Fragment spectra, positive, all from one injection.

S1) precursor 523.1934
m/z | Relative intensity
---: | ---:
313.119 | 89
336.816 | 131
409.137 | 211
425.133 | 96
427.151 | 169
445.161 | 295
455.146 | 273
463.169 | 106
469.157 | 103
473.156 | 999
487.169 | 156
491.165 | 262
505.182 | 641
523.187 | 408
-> Mass differences fit H2O to 505.182. Ranked ion formulas (unconfirmed): C24H31N2O11+ (89% of fragment height). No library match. tR 241 s.

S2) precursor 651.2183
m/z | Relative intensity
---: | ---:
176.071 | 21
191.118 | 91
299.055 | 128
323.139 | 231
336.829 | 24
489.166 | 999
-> Mass differences fit C6H10O5 to 489.166. Ranked ion formulas (unconfirmed): C33H35N2O12+ (87% of fragment height). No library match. tR 242 s.

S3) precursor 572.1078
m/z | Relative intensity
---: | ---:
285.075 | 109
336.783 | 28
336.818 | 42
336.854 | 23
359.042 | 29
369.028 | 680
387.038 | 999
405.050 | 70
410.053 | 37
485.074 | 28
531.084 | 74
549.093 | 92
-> Mass differences fit C8H13NO5 to 369.028. Ranked ion formulas (unconfirmed): C17H27NNaO19+ (73% of fragment height). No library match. tR 244 s.

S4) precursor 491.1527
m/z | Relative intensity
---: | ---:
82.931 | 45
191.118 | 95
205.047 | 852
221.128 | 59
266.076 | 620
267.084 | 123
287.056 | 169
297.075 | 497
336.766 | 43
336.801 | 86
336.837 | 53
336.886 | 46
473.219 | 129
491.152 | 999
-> Likely formula C22H28O11 ([M+Na]+, ion C22H28NaO11+). This scan alone may not settle the call. tR 246 s.
Annotated peaks: 205.047 = C9H10NaO4+; 266.076 = C11H15NaO6+•; 267.084 = C11H16NaO6+; 287.056 = C15H11O6+; 491.152 = C22H28NaO11+ precursor
Structure candidates for C22H28O11 [M+Na]+, most likely first: COc1cc(C(=O)C(CO)Oc2c(OC)cc(C(O)C(O)CO)cc2OC)cc(OC)c1O (in silico): 17%; other: 83%

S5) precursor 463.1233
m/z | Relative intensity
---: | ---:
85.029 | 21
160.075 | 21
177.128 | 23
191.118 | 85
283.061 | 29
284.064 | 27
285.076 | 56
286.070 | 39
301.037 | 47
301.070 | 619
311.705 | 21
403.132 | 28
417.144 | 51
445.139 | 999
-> Ion formula probably C22H23O11+. Some main peaks are unassigned, so the spectrum may be mixed. tR 253 s.

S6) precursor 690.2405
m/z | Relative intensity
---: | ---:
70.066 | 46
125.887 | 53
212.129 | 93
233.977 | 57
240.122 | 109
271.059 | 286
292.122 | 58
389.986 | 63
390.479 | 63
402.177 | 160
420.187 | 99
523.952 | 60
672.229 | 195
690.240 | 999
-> Ion formula probably C33H40NO15+. tR 256 s.
Annotated peaks: 70.066 = C4H8N+; 212.129 = C11H18NO3+; 240.122 = C12H18NO4+; 271.059 = C15H11O5+; 402.177 = C18H28NO9+; 420.187 = C18H30NO10+; 672.229 = C33H38NO14+ loss of H2O; 690.240 = C33H40NO15+ precursor

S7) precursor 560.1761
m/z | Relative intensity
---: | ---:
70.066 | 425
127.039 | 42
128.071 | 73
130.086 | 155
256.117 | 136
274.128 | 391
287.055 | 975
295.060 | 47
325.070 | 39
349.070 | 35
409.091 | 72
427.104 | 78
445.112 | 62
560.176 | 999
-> Likely formula C27H29NO12 ([M+H]+, ion C27H30NO12+). Likely class: Flavonoids. This scan alone may not settle the call. tR 257 s.
Annotated peaks: 70.066 = C4H8N+; 127.039 = C6H7O3+; 128.071 = C6H10NO2+; 130.086 = C6H12NO2+; 256.117 = C12H18NO5+; 274.128 = C12H20NO6+; 287.055 = C15H11O6+; 295.060 = C17H11O5+; 409.091 = C22H17O8+; 427.104 = C22H19O9+; 445.112 = C22H21O10+; 560.176 = C27H30NO12+ precursor

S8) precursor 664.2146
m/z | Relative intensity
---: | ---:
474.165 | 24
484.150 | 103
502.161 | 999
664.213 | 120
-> Mass differences fit C6H10O5 to 502.161, C6H12O6 to 484.150. No formula scored well. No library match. tR 262 s.

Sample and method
Source: Genista tinctoria
Mass spectrometer: Orbitrap Fusion
This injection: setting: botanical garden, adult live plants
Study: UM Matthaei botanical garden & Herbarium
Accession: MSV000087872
